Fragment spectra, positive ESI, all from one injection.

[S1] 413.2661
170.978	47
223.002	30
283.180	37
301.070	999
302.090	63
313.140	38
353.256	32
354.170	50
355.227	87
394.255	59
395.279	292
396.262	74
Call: Ion formula probably C24H38NaO4+. A better scan would help confirm this. Some main peaks are unassigned, so the spectrum may be mixed. It comes off at 703 s.

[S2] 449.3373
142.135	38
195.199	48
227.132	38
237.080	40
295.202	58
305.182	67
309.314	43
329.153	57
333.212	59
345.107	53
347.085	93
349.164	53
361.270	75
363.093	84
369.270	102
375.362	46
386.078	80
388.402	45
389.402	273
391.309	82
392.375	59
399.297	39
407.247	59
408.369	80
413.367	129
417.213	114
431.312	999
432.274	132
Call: Ion formula probably C26H45N2O4+. A better scan would help confirm this. Some main peaks are unassigned, so the spectrum may be mixed. It comes off at 684 s.

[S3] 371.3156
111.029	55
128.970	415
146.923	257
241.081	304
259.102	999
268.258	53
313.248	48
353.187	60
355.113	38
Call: The ion is C22H43O4+. A better scan would help confirm this. Some main peaks are unassigned, so the spectrum may be mixed. It comes off at 758 s.

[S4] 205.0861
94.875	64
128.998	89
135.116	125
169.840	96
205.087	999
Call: Ion formula probably C12H13O3+. A better scan would help confirm this. It comes off at 697 s.

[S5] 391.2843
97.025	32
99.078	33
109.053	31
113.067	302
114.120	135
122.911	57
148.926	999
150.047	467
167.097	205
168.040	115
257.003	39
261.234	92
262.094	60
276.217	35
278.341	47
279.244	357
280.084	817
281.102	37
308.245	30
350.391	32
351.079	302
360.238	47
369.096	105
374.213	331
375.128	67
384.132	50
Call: Ion formula probably C24H39O4+. A better scan would help confirm this. Some main peaks are unassigned, so the spectrum may be mixed. It comes off at 734 s.

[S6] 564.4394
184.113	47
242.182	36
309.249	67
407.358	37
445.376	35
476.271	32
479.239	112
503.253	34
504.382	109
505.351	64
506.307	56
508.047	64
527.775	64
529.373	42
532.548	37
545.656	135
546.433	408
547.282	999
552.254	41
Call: The ion is C30H63NO6P+. A better scan would help confirm this. Some main peaks are unassigned, so the spectrum may be mixed. It comes off at 739 s.

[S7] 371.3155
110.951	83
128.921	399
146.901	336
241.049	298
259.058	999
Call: The ion is C22H43O4+. A better scan would help confirm this. Some main peaks are unassigned, so the spectrum may be mixed. It comes off at 710 s.

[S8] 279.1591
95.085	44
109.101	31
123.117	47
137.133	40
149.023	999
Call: Tentatively Dibutyl phthalate, CCCCOC(=O)c1ccccc1C(=O)OCCCC or a related isomer (C16H22O4, [M+H]+). Likely class: Benzene and substituted derivatives. It comes off at 765 s.
Annotated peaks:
- 149.023 C8H5O3+
- 123.117 C9H15+
- 95.085 C7H11+
Ranked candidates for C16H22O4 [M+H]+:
- Dibutyl phthalate, CCCCOC(=O)c1ccccc1C(=O)OCCCC, p=0.51
- Diisobutyl phthalate, CC(C)COC(=O)c1ccccc1C(=O)OCC(C)C, p=0.07
- MEHP, CCCCC(CC)COC(=O)c1ccccc1C(=O)O, p=0.05
- something else, p=0.37

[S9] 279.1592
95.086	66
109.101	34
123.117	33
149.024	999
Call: Tentatively Dibutyl phthalate, CCCCOC(=O)c1ccccc1C(=O)OCCCC or a related isomer (C16H22O4, [M+H]+). Likely class: Benzene and substituted derivatives. It comes off at 693 s.
Annotated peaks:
- 149.024 C8H5O3+
- 95.086 C7H11+
Ranked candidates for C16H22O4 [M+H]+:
- Dibutyl phthalate, CCCCOC(=O)c1ccccc1C(=O)OCCCC, p=0.51
- Diisobutyl phthalate, CC(C)COC(=O)c1ccccc1C(=O)OCC(C)C, p=0.07
- MEHP, CCCCC(CC)COC(=O)c1ccccc1C(=O)O, p=0.05
- something else, p=0.37

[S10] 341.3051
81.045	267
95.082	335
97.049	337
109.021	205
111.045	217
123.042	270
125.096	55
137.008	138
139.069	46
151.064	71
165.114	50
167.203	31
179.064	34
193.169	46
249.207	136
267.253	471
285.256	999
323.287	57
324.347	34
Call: Ion formula probably C21H41O3+. A better scan would help confirm this. Some main peaks are unassigned, so the spectrum may be mixed. It comes off at 704 s.

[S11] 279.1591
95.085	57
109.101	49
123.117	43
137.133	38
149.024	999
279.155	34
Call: Tentatively Dibutyl phthalate, CCCCOC(=O)c1ccccc1C(=O)OCCCC or a related isomer (C16H22O4, [M+H]+). Likely class: Benzene and substituted derivatives. It comes off at 729 s.
Annotated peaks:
- 149.024 C8H5O3+
- 123.117 C9H15+
- 109.101 C8H13+
- 95.085 C7H11+
Ranked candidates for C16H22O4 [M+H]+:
- Dibutyl phthalate, CCCCOC(=O)c1ccccc1C(=O)OCCCC, p=0.51
- Diisobutyl phthalate, CC(C)COC(=O)c1ccccc1C(=O)OCC(C)C, p=0.07
- MEHP, CCCCC(CC)COC(=O)c1ccccc1C(=O)O, p=0.05
- something else, p=0.37

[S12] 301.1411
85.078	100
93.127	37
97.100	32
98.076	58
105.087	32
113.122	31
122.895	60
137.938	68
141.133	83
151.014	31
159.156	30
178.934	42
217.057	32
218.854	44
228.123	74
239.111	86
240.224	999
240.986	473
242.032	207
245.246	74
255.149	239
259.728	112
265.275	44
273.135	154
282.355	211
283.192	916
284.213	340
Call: Ion formula probably C16H22NaO4+. A better scan would help confirm this. Some main peaks are unassigned, so the spectrum may be mixed. It comes off at 774 s.

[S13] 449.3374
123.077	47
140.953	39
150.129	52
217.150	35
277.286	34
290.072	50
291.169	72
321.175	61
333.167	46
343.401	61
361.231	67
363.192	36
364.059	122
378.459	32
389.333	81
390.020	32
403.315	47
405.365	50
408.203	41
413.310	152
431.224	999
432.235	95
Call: The ion is C26H45N2O4+. A better scan would help confirm this. Some main peaks are unassigned, so the spectrum may be mixed. It comes off at 746 s.

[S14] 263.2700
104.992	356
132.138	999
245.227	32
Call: Ion formula probably C14H35N2O2+. A better scan would help confirm this. It comes off at 750 s.
Annotated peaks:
- 132.138 C7H18NO+

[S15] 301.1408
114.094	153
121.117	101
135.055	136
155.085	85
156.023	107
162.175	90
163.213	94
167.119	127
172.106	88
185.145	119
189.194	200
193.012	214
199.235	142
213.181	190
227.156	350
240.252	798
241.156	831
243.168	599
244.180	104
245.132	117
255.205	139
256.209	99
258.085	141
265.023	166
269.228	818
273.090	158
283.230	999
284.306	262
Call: Ion formula probably C16H22NaO4+. Some main peaks are unassigned, so the spectrum may be mixed. It comes off at 728 s.

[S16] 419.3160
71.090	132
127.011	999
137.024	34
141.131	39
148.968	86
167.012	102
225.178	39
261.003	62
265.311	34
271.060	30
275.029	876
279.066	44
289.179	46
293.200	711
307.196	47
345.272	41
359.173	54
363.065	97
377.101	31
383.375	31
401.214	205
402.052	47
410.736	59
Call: Ion formula probably C26H43O4+. A better scan would help confirm this. Some main peaks are unassigned, so the spectrum may be mixed. It comes off at 781 s.

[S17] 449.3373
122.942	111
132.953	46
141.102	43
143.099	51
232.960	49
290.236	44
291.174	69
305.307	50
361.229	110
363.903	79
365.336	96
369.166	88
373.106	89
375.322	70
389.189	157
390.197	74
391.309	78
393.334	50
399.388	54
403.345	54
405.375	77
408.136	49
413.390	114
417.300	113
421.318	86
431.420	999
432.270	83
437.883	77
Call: Ion formula probably C26H45N2O4+. A better scan would help confirm this. Some main peaks are unassigned, so the spectrum may be mixed. It comes off at 708 s.

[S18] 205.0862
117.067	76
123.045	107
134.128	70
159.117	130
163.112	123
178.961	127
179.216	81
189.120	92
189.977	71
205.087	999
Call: Ion formula probably C12H13O3+. A better scan would help confirm this. It comes off at 759 s.

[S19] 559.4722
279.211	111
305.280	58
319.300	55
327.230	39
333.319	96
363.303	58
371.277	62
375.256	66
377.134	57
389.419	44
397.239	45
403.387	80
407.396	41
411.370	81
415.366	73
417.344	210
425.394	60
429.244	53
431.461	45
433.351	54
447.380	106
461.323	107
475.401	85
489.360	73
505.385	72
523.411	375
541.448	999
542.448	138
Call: Ion formula probably C36H63O4+. A better scan would help confirm this. Some main peaks are unassigned, so the spectrum may be mixed. It comes off at 757 s.

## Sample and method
Species: Homo sapiens
Acquired on: LTQ Velos ETD
Material: blood plasma
Clinical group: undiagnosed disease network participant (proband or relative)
Method: LC-MS/MS lipidomics, positive mode
Title: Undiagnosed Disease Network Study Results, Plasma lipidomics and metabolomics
